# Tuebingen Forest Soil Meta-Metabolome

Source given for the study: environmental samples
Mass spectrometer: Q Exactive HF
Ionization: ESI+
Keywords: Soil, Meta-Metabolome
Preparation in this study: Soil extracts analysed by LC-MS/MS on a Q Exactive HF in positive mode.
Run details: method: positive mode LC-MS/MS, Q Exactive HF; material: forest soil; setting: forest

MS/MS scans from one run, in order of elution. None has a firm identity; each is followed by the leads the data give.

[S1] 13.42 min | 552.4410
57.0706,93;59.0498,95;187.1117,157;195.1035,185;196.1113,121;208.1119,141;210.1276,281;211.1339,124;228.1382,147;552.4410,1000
Unassigned.

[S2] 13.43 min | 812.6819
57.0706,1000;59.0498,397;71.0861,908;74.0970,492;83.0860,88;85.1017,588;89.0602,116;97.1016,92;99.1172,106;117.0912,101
Small ions: 117.0912 C6H13O2+, 99.1172 C7H15+, 97.1016 C7H13+, 89.0602 C4H9O2+, 85.1017 C6H13+, 83.0860 C6H11+.

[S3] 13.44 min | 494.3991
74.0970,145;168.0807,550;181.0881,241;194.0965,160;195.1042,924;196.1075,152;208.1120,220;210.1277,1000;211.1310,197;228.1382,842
Ranked ion formulas (unconfirmed): C33H52NO2+ (62% of fragment height). If C33H52NO2+: fragment formulas: 228.1382 C15H18NO+, 210.1277 C15H16N+, 208.1120 C15H14N+, 194.0965 C14H12N+, 168.0807 C12H10N+, 74.0970 C4H12N+.

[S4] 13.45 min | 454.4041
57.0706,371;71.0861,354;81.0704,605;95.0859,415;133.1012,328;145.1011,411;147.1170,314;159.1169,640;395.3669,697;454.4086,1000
Ranked ion formulas (unconfirmed): C31H52NO+ (72% of fragment height). The first would be C31H51NO as [M+H]+. If C31H52NO+: peaks explained: 395.3669 C29H47+, 95.0859 C7H11+, 81.0704 C6H9+, 71.0861 C5H11+, 57.0706 C4H9+.

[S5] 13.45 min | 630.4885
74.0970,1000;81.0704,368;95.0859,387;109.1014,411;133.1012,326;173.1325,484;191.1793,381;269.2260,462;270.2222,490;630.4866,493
Small ions: 109.1014 C8H13+, 95.0859 C7H11+, 81.0704 C6H9+.

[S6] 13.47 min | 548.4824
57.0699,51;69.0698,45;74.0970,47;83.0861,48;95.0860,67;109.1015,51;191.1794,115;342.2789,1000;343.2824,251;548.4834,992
Ranked ion formulas (unconfirmed): C38H62NO+ (78% of fragment height). If C38H62NO+: fragments: 342.2789 C23H36NO+, 191.1794 C14H23+, 109.1015 C8H13+, 95.0860 C7H11+, 83.0861 C6H11+, 74.0970 C4H12N+, 69.0698 C5H9+, 57.0699 C4H9+.

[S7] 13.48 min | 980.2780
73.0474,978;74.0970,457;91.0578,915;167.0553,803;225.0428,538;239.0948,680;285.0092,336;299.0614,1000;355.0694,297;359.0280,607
Reads as siloxane background ion. Estimated probability 0.95.

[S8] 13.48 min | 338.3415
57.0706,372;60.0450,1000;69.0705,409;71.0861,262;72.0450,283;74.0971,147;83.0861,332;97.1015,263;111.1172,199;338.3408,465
Likely formula C22H43NO ([M+H]+, ion C22H44NO+). Estimated probability 0.89.
Chance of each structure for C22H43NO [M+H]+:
  N-[(E,7R,11R)-3,7,11,15-tetramethylhexadec-2-enyl]acetamide, CC(=O)NCC=C(C)CCCC(C)CCCC(C)CCCC(C)C: 0.28
  CCCCCCCCC=CCCCCCCCCCCNC(C)=O (in silico): 0.08
  something else: 0.64
Peak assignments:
  57.0706 C4H9+
  60.0450 C2H6NO+
  69.0705 C5H9+
  71.0861 C5H11+
  72.0450 C3H6NO+
  74.0971 C4H12N+
  83.0861 C6H11+
  97.1015 C7H13+
  111.1172 C8H15+
  338.3408 C22H44NO+ precursor

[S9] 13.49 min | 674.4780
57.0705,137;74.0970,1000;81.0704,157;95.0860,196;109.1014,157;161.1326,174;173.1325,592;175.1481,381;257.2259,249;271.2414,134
Small ions: 109.1014 C8H13+, 95.0860 C7H11+, 81.0704 C6H9+.

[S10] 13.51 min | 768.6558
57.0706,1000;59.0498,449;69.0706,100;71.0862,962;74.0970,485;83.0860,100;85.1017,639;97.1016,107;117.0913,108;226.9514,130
Small ions: 117.0913 C6H13O2+, 97.1016 C7H13+, 85.1017 C6H13+, 83.0860 C6H11+.

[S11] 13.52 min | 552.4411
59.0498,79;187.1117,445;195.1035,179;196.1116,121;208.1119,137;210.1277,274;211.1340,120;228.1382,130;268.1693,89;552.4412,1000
Unknown.

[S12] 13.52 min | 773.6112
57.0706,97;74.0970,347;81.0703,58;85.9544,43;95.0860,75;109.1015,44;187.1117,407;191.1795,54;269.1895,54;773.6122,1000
Small ions: 109.1015 C8H13+, 95.0860 C7H11+, 81.0703 C6H9+.

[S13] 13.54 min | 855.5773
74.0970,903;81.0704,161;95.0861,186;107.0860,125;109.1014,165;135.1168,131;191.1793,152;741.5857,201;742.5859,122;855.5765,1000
Small ions: 109.1014 C8H13+, 107.0860 C8H11+, 95.0861 C7H11+.

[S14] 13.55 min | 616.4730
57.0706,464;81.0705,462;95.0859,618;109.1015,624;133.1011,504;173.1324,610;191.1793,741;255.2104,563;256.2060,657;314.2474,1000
Ranked ion formulas (unconfirmed): C41H62NO3+ (82% of fragment height). Small ions: 109.1015 C8H13+, 95.0859 C7H11+.

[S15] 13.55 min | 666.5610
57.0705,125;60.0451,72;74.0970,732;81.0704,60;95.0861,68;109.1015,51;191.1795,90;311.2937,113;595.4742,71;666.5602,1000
Small ions: 109.1015 C8H13+, 95.0861 C7H11+, 81.0704 C6H9+.

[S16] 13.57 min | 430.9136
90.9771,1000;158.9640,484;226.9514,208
Probably not a sample metabolite as such: salt cluster ion, C6H6O12Na7+. Estimated probability 0.84.

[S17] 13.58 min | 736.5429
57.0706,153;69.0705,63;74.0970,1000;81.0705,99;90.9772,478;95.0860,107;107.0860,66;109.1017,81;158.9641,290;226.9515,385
Small ions: 109.1017 C8H13+, 107.0860 C8H11+, 95.0860 C7H11+.

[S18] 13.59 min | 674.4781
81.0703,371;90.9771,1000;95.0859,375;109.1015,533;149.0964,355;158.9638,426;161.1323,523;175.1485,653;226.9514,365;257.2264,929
Small ions: 149.0964 C10H13O+, 109.1015 C8H13+, 95.0859 C7H11+, 81.0703 C6H9+.

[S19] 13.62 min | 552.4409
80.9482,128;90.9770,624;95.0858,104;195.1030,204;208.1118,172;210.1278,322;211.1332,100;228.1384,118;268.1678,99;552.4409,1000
Small ions: 95.0858 C7H11+.

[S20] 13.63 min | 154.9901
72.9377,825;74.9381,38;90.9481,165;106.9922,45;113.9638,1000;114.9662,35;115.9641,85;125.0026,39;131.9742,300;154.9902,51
Reads as inorganic or metal-containing ion. Estimated probability 0.80.

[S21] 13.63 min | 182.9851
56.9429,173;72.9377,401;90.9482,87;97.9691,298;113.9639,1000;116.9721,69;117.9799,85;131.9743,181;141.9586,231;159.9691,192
Reads as inorganic or metal-containing ion. Estimated probability 0.80.

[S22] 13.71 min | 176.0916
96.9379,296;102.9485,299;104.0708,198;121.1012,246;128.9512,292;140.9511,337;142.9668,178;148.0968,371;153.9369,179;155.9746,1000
Best ion formula, uncertain: C7H14NO4+. Much of the strong signal is not assigned to this ion.

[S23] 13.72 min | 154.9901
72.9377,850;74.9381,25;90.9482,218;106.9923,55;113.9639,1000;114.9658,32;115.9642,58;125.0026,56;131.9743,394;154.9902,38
Reads as inorganic or metal-containing ion. Estimated probability 0.80.

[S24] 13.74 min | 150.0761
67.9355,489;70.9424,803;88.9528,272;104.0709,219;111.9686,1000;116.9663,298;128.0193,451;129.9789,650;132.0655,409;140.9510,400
Likely formula C5H11NO4 ([M+H]+, ion C5H12NO4+). Much of the strong signal is not assigned to this ion.

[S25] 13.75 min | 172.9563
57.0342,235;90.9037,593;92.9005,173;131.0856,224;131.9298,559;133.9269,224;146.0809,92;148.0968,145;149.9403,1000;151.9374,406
Reads as inorganic or metal-containing ion. Estimated probability 0.80.

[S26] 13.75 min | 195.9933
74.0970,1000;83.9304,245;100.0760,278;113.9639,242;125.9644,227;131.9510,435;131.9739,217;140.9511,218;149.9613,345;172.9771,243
Reads as inorganic or metal-containing ion. Estimated probability 0.80.

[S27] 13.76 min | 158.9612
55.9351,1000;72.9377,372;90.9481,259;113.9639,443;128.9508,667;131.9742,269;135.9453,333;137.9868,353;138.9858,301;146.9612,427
Reads as inorganic or metal-containing ion. Estimated probability 0.80.

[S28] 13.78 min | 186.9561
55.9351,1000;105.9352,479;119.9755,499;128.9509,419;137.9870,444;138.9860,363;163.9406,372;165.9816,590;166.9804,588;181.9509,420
Reads as inorganic or metal-containing ion. Estimated probability 0.80.

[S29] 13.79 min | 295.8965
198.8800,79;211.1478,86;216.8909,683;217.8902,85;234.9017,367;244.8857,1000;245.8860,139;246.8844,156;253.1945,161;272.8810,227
Reads as inorganic or metal-containing ion. Estimated probability 0.80.

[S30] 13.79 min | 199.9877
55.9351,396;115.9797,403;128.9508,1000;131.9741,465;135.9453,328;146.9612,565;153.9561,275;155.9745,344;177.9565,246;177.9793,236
Reads as inorganic or metal-containing ion. Estimated probability 0.80.
